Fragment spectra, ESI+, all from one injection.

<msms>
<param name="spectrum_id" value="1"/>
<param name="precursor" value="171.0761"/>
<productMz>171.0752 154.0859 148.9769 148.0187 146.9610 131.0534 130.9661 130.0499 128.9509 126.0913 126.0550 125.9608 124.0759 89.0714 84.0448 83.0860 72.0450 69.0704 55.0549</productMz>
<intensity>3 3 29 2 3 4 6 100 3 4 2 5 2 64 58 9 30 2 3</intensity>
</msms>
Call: [M+H-H2O]+ of C7H12N2O4; best candidate, uncertain: Aceglutamide, CC(=O)NC(CCC(N)=O)C(=O)O. Estimated probability 0.55. The spectrum may be mixed. RT = 2.9 min Collision energy 30.
Ranked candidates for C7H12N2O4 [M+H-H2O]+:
Aceglutamide, CC(=O)NC(CCC(N)=O)C(=O)O, p=0.55
none of these, p=0.45
Peak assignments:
72.0450 C3H6NO+ loss of C4H5NO2
83.0860 C6H11+ loss of CN2O3
84.0448 C4H6NO+ loss of C3H5NO2
89.0714 C3H9N2O+ loss of C4H2O2
130.0499 C5H8NO3+ loss of C2H3N
171.0752 C7H11N2O3+ (precursor)

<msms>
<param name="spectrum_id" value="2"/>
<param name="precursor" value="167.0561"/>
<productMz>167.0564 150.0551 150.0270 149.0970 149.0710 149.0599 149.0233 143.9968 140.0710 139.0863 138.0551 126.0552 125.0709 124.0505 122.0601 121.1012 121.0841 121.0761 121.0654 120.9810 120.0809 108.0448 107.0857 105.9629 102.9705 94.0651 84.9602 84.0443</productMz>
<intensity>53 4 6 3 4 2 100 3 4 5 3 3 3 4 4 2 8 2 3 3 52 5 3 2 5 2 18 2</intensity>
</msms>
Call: Ion C6H7N4O2+, likely [M+H]+ of C6H6N4O2; structure open. The spectrum may be mixed. RT = 2.9 min Collision energy 30.

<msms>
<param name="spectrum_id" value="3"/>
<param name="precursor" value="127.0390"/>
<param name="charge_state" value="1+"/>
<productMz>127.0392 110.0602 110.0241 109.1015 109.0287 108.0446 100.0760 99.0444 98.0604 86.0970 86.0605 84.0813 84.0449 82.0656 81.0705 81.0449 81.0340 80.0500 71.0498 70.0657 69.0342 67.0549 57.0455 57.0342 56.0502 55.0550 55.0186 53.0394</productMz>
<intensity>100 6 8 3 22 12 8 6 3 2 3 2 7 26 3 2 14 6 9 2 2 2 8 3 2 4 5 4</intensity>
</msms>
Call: Composition C6H7O3+; not identified further. RT = 2.9 min Collision energy 30.

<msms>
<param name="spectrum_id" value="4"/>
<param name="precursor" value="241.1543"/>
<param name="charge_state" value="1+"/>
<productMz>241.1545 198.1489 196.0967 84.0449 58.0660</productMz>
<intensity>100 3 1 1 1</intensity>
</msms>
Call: Composition C12H21N2O3+; not identified further. Estimated probability 1.00. RT = 2.9 min Collision energy 30.
Ranked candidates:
Lorbamate, CCCC(C)(COC(N)=O)COC(=O)NC1CC1 as [M+H-H2O]+, p=0.30
CC(C)C1=CN(CCC(=O)O)C(=O)NC1(C)C as [M+H]+, p=0.04
none of these, p=0.66
Peak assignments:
58.0660 C3H8N+
84.0449 C4H6NO+
196.0967 C10H14NO3+ loss of C2H7N
198.1489 C11H20NO2+ loss of HNCO
241.1545 C12H21N2O3+ (precursor)

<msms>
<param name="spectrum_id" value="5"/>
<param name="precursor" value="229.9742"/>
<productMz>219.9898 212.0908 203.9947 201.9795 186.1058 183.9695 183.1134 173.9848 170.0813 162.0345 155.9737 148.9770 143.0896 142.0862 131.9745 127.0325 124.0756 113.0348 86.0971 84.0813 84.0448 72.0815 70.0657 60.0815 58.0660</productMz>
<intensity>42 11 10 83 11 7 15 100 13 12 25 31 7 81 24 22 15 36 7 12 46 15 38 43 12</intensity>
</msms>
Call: Probably not a sample metabolite as such: iron adduct ion, FeC6H8NO5+. Estimated probability 0.73. RT = 2.9 min Collision energy 30.

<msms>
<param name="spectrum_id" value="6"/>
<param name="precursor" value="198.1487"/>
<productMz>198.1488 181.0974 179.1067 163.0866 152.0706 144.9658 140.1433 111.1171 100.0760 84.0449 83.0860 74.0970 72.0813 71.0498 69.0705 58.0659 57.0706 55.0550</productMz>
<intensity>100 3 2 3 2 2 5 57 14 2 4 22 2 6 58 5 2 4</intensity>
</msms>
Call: Tentative composition C11H20NO2+. Estimated probability 0.63. RT = 2.9 min Collision energy 30.
Peak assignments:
55.0550 C4H7+
58.0659 C3H8N+
69.0705 C5H9+
71.0498 C4H7O+
74.0970 C4H12N+
83.0860 C6H11+
100.0760 C5H10NO+ loss of C6H10O
111.1171 C8H15+ loss of C3H5NO2
140.1433 C9H18N+ loss of C2H2O2
198.1488 C11H20NO2+ (precursor)

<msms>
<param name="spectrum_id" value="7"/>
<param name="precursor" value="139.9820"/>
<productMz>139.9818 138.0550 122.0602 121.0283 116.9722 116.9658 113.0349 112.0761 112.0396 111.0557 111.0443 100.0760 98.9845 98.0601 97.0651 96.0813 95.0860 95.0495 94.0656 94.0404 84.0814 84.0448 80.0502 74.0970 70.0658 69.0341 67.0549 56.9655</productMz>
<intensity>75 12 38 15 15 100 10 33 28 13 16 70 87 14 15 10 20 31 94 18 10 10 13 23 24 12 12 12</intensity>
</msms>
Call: No confident match or formula. The spectrum may be mixed. RT = 2.9 min Collision energy 30.

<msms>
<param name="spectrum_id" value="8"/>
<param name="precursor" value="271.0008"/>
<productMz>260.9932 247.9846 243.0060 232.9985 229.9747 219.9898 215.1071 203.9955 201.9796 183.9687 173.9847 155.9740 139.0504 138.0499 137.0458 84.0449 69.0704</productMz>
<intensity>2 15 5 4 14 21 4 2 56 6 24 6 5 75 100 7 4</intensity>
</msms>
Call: Reads as metal adduct ion. Estimated probability 0.56. RT = 2.9 min Collision energy 30.

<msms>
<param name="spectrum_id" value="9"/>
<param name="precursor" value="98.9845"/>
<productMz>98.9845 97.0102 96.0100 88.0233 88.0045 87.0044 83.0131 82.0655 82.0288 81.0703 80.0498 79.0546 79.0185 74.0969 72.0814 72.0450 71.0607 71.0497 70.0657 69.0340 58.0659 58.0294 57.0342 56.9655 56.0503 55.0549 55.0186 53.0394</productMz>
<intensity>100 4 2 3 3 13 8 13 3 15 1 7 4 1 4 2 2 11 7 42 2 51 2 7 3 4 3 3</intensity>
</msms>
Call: No confident match or formula. The spectrum may be mixed. RT = 3.0 min Collision energy 30.

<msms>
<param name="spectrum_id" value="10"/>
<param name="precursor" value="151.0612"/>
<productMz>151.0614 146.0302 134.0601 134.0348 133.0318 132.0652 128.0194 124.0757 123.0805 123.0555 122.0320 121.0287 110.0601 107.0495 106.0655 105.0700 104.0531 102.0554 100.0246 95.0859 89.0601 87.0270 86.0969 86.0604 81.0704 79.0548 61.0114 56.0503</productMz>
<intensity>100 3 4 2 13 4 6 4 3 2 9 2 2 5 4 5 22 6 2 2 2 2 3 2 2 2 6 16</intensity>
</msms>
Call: Likely Methionine, CSCCC(N)C(=O)O (C5H11NO2S, [M+H]+). Class: Carboxylic acids and derivatives. What was isolated is the M+1 isotope of that ion. Estimated probability 0.77. The spectrum may be mixed. RT = 3.0 min Collision energy 30.

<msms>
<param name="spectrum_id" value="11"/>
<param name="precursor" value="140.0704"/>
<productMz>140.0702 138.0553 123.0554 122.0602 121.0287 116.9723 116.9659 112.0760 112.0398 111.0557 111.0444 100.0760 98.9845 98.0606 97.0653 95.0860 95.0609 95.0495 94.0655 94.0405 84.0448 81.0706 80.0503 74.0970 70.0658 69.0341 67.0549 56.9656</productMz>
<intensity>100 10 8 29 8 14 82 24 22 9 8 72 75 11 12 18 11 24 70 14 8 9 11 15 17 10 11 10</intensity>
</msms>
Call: Composition C7H10NO2+; not identified further. Estimated probability 0.99. The spectrum may be mixed. RT = 3.0 min Collision energy 30.
Peak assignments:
67.0549 C5H7+ loss of C2H3NO2
69.0341 C4H5O+ loss of C3H5NO
70.0658 C4H8N+ loss of C3H2O2
80.0503 C5H6N+ loss of C2H4O2
81.0706 C6H9+ loss of CHNO2
84.0448 C4H6NO+ loss of C3H4O
94.0405 C6H6O+•
94.0655 C6H8N+ loss of CH2O2
95.0495 C6H7O+ loss of CH3NO
97.0653 C6H9O+ loss of HNCO
98.0606 C5H8NO+ loss of C2H2O
111.0444 C6H7O2+ loss of CH3N
112.0398 C5H6NO2+ loss of C2H4
112.0760 C6H10NO+ loss of CO
122.0602 C7H8NO+ loss of H2O
140.0702 C7H10NO2+ (precursor)

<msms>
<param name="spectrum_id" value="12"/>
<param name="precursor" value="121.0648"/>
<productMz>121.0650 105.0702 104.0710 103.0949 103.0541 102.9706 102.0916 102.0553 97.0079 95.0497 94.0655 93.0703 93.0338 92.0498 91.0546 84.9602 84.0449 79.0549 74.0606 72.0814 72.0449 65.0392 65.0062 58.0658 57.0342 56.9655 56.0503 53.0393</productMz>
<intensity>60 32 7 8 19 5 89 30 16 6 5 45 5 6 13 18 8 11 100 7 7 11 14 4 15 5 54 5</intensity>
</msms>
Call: Tentative composition C8H9O+. This spectrum alone may not be enough to confirm it. The spectrum may be mixed. RT = 3.0 min Collision energy 30.

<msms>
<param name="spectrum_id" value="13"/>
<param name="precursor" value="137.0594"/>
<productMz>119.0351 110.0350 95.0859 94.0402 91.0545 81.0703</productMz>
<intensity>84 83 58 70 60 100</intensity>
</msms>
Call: Ion C8H9O2+, likely [M+H]+ of C8H8O2; structure open. The spectrum may be mixed. RT = 3.0 min Collision energy 30.

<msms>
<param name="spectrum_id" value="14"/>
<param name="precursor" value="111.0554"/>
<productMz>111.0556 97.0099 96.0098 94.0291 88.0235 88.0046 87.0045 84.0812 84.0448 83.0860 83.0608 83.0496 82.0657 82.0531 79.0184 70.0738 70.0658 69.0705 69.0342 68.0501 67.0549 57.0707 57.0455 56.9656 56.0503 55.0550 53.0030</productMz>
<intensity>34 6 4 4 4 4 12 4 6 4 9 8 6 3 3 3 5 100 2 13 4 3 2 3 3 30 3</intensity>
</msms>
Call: Tentative composition C5H7N2O+. This spectrum alone may not be enough to confirm it. Some main peaks are unassigned, so the spectrum may be mixed. The spectrum may be mixed. RT = 3.0 min Collision energy 30.

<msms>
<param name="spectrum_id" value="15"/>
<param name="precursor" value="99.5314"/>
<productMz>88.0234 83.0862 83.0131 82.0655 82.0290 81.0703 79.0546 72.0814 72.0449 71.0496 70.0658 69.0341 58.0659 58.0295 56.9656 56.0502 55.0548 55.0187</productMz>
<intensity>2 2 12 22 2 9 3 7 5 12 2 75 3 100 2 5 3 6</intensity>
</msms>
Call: Unassigned. The spectrum may be mixed. RT = 3.0 min Collision energy 30.

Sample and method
Organism: Mus musculus
Mass spectrometer: Thermo Q Exactive Orbitrap
Treatment: unilateral ischemia-reperfusion (UIR)
Method: positive mode
Time: day 21 after surgery
Strain: C57BL/6
Material: kidney
Sample: fg-4592(10 mg/kg): 10
Project: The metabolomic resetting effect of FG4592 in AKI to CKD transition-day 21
